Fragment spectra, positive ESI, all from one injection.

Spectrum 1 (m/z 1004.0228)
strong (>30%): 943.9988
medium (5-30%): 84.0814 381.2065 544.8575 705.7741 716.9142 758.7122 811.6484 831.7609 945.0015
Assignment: Precursor loses C2H4O2 to 943.9988. Small ions: 84.0814 C5H10N+. RT = 1.2 min

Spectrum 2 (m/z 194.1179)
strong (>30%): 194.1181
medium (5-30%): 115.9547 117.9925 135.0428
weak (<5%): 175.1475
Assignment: Tentative composition C11H16NO2+. RT = 3.2 min

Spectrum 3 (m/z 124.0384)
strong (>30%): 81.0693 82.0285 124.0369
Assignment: Tentative composition C6H6NO2+. May be an in-source fragment. RT = 6.0 min

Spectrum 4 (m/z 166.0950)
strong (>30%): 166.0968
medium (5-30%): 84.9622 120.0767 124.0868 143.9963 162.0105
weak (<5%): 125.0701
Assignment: Ion C8H12N3O+, likely [M+H]+ of C8H11N3O; structure open. RT = 6.6 min

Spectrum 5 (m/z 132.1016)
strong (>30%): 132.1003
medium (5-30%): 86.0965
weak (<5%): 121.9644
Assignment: Ion C6H14NO2+, likely [M+H]+ of C6H13NO2; structure open. This scan alone may not settle the call. Confidence 0.82. RT = 8.6 min.
Peaks: 86.0965 C5H12N+ (CH2O2 lost); 132.1003 C6H14NO2+ precursor
Ranked candidates for C6H13NO2 [M+H]+: Isoleucine, CCC(C)C(N)C(=O)O (0.25); Leucine, CC(C)CC(N)C(=O)O (0.03); something else (0.72)

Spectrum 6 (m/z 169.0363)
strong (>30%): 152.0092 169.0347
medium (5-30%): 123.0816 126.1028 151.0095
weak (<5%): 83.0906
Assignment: Tentative composition C5H5N4O3+. RT = 9.3 min

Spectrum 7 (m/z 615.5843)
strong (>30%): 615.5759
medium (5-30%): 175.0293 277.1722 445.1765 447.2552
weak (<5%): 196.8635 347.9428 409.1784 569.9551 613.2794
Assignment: Tentative composition C38H76N2NaO2+. This ion alone may not settle the call. RT = 9.9 min

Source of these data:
Acquired on: maXis
Sample: run type: blank
Data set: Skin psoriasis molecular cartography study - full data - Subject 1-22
